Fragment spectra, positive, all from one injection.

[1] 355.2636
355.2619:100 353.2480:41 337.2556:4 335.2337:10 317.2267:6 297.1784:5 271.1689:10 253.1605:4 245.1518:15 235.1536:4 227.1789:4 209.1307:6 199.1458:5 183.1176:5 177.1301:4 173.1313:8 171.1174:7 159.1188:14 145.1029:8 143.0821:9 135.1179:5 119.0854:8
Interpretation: Ion formula C24H35O2+; adduct and structure open. Possibly formed in the source. RT = 311 s

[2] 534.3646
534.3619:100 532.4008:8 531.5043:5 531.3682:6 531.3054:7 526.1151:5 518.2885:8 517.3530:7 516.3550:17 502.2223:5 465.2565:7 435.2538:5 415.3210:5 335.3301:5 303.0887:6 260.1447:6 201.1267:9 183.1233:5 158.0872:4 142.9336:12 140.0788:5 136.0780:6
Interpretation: Precursor loses H2O to 516.3550. RT = 290 s

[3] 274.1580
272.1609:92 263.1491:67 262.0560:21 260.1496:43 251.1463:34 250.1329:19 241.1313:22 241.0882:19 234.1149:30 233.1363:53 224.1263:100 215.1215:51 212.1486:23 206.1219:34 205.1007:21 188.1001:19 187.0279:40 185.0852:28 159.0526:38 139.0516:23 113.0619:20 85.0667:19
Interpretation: Unassigned. RT = 310 s

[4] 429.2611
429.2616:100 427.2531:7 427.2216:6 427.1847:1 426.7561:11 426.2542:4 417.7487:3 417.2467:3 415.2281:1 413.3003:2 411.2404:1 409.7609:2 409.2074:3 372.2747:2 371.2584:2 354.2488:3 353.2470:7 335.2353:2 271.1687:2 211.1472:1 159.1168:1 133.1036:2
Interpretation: Tentative composition C24H38NaO5+. RT = 307 s

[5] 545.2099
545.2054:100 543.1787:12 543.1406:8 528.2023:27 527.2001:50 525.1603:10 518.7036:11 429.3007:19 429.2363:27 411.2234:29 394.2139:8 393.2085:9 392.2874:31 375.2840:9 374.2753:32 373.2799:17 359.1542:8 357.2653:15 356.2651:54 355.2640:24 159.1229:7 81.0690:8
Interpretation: Precursor loses H2O to 527.2001. RT = 286 s

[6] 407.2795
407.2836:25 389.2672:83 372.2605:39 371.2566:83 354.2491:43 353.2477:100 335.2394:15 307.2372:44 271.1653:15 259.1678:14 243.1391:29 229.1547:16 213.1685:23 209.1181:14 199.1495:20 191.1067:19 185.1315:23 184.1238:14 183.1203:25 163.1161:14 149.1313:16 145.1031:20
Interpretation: Precursor loses H2O to 389.2672, 2 H2O to 371.2566, 3 H2O to 353.2477. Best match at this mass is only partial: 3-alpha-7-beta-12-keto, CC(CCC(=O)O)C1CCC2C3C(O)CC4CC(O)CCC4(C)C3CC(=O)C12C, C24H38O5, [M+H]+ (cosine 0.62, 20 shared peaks). RT = 310 s

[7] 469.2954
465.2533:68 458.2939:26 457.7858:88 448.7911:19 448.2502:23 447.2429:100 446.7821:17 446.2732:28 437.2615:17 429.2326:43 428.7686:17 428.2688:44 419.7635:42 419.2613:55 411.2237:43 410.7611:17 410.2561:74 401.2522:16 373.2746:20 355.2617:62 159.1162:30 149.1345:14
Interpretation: Tentative composition C29H41O5+. This ion alone may not settle the call. Much of the strong signal is not assigned to this ion. RT = 298 s

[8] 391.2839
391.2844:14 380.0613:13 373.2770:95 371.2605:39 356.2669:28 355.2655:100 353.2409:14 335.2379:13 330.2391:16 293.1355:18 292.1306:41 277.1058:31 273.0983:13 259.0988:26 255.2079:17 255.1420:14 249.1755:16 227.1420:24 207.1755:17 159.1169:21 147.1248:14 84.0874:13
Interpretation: Ion formula C24H39O4+; adduct and structure open. Much of the strong signal is not assigned to this ion. RT = 295 s

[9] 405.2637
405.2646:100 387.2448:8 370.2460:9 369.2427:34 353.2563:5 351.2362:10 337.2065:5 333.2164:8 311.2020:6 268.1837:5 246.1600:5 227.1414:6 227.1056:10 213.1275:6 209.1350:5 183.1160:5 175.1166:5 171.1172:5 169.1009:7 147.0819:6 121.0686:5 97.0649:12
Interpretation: Tentative composition C24H37O5+. RT = 292 s

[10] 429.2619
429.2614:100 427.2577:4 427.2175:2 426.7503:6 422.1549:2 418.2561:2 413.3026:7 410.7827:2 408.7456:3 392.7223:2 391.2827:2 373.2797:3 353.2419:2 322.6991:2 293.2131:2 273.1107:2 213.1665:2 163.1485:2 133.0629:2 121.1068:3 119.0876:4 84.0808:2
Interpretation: Small ions: 163.1485 C12H19+, 84.0808 C5H10N+. Possible markers: 84.0808 (lysine or pipecolate immonium). RT = 310 s

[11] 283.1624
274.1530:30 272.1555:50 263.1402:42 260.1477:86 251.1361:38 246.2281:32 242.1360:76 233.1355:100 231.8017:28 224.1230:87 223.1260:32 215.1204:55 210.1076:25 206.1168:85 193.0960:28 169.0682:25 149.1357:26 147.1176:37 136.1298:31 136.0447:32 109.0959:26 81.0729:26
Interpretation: Tentative composition C12H24N2NaO4+. A better scan would help confirm this. Much of the strong signal is not assigned to this ion. RT = 301 s

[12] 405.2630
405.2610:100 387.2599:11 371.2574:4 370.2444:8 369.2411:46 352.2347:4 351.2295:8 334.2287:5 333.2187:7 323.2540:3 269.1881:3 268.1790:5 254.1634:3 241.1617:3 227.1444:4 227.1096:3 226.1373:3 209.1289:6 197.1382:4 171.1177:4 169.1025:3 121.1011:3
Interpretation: Likely formula C24H36O5 ([M+H]+, ion C24H37O5+). RT = 295 s.
Peaks: m/z 405.2610 C24H37O5+ (precursor); m/z 369.2411 C24H33O3+ (loss of 2 H2O); m/z 351.2295 C24H31O2+ (loss of 3 H2O); m/z 333.2187 C24H29O+ (loss of H8O4); m/z 269.1881 C19H25O+; m/z 227.1444 C16H19O+; m/z 171.1177 C13H15+; m/z 169.1025 C13H13+; m/z 121.1011 C9H13+

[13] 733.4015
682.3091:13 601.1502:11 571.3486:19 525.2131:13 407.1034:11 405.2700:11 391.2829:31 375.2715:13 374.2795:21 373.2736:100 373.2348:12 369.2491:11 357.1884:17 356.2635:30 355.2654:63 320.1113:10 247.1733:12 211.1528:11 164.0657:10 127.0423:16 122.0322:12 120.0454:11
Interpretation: Tentative composition C36H61O15+. RT = 293 s.
Peaks: m/z 571.3486 C30H51O10+; m/z 525.2131 C22H37O14+; m/z 407.1034 C12H23O15+; m/z 391.2829 C24H39O4+; m/z 373.2736 C24H37O3+; m/z 373.2348 C23H33O4+; m/z 369.2491 C17H37O8+; m/z 355.2654 C24H35O2+
Chance of each structure for C36H60O15 [M+H]+: CC(CCC(=O)O)C1CCC2C3C(OC4OC(CO)C(O)C(O)C4O)CC4CC(O)CCC4(C)C3CC(OC3OC(CO)C(O)C(O)C3O)C12C: 12%; not listed: 88%

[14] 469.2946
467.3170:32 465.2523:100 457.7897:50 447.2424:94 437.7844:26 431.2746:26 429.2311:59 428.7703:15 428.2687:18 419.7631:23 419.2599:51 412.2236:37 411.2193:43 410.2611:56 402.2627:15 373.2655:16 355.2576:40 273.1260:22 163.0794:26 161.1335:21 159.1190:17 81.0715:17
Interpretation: Tentative composition C29H41O5+. This ion alone may not settle the call. Much of the strong signal is not assigned to this ion. RT = 300 s

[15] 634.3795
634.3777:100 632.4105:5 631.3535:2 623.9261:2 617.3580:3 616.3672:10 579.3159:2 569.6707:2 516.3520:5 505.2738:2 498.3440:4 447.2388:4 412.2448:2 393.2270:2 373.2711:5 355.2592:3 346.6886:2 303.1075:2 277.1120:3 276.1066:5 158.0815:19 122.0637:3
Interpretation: Precursor loses H2O to 616.3672. Candidate ion formulas, none certain: C38H52NO7+ (77% of fragment height). RT = 299 s

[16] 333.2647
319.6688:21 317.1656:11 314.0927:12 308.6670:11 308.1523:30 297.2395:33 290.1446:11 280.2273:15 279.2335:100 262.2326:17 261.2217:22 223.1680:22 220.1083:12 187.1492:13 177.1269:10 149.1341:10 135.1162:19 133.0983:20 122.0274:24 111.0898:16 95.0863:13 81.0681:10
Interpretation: Ion formula C18H37O5+; adduct and structure open. A better scan would help confirm this. Much of the strong signal is not assigned to this ion. RT = 285 s

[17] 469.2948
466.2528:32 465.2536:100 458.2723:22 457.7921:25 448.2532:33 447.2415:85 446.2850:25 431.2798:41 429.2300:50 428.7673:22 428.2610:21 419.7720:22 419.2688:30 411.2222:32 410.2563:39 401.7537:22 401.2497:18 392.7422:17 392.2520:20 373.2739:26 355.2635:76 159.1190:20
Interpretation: Tentative composition C29H41O5+. This ion alone may not settle the call. Much of the strong signal is not assigned to this ion. RT = 299 s

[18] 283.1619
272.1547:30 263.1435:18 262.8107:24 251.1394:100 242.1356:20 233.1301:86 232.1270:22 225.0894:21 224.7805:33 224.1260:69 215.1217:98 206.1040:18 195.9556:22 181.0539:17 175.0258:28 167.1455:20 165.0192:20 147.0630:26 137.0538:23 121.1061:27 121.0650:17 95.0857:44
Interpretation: Tentative composition C12H24N2NaO4+. A better scan would help confirm this. Much of the strong signal is not assigned to this ion. RT = 303 s

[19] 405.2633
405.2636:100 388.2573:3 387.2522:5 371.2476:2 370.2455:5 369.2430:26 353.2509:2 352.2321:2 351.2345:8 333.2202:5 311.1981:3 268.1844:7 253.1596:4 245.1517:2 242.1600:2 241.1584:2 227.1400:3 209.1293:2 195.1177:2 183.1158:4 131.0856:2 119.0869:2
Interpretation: Likely formula C24H36O5 ([M+H]+, ion C24H37O5+). Class: Steroids and steroid derivatives. RT = 292 s.
Peaks: m/z 405.2636 C24H37O5+ (precursor); m/z 387.2522 C24H35O4+ (loss of H2O); m/z 369.2430 C24H33O3+ (loss of 2 H2O); m/z 351.2345 C24H31O2+ (loss of 3 H2O); m/z 333.2202 C24H29O+ (loss of H8O4); m/z 311.1981 C21H27O2+ (loss of C3H10O3); m/z 245.1517 C16H21O2+; m/z 241.1584 C17H21O+; m/z 195.1177 C15H15+; m/z 183.1158 C14H15+; m/z 131.0856 C10H11+; m/z 119.0869 C9H11+
Chance of each structure for C24H36O5 [M+H]+: 7alpha,12alpha-dihydroxy-3-oxochol-4-en-24-oate, CC(CCC(=O)O)C1CCC2C3C(O)CC4=CC(=O)CCC4(C)C3CC(O)C12C: 40%; 3alpha,12alpha-Dihydroxy-6-oxo-5beta-chol-7-en-24-oic Acid, CC(CCC(=O)O)C1CCC2C3=CC(=O)C4CC(O)CCC4(C)C3CC(O)C21C: 13%; 2beta,3beta-Dihydroxy-6-oxo-5alpha-chol-7-en-24-oic acid, CC(CCC(=O)O)C1CCC2C3=CC(=O)C4CC(O)C(O)CC4(C)C3CCC21C: 6%; CC(CCC(=O)O)C1CCC2C3C(O)CC4=CC(=O)CCC4(C)C3(O)CCC12C: 5%; 3alpha-Hydroxy-1,7-dioxo-5beta-cholan-24-oic Acid, CC(CCC(=O)O)C1CCC2C3C(=O)CC4CC(O)CC(=O)C4(C)C3CCC12C: 5%; not listed: 31%

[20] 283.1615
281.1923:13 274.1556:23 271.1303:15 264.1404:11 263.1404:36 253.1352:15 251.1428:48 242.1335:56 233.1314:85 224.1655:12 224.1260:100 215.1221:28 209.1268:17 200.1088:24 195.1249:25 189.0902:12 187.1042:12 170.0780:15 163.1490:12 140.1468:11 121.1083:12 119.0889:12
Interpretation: Tentative composition C12H24N2NaO4+. A better scan would help confirm this. Much of the strong signal is not assigned to this ion. RT = 304 s

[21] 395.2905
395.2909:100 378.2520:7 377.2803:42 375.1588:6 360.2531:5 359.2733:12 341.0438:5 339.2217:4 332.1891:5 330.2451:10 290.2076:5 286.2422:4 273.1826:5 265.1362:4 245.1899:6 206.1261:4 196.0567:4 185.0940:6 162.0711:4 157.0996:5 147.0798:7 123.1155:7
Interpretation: Likely formula C22H38N2O4 ([M+H]+, ion C22H39N2O4+). A better scan would help confirm this. RT = 296 s.
Peaks: m/z 395.2909 C22H39N2O4+ (precursor); m/z 377.2803 C22H37N2O3+ (loss of H2O); m/z 360.2531 C22H34NO3+ (loss of H2O + NH3); m/z 330.2451 C21H32NO2+ (loss of CH7NO2); m/z 273.1826 C13H25N2O4+; m/z 245.1899 C17H25O+; m/z 157.0996 C12H13+; m/z 147.0798 C10H11O+; m/z 123.1155 C9H15+

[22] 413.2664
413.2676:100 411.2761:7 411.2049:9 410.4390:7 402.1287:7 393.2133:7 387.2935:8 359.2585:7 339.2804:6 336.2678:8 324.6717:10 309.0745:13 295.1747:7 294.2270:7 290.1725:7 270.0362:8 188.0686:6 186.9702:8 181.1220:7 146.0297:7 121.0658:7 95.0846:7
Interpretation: Tentative composition C24H38NaO4+. A better scan would help confirm this. RT = 285 s

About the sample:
Sample origin: Mus musculus
Instrument: maXis
Strain: C57Bl/6
Treatment: normal chow diet
Material: feces
Time: 6 months
Health: NASH, HCC
Method: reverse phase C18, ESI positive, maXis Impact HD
Extract: ethanol-water (9:1)
Antibiotics: none
Title: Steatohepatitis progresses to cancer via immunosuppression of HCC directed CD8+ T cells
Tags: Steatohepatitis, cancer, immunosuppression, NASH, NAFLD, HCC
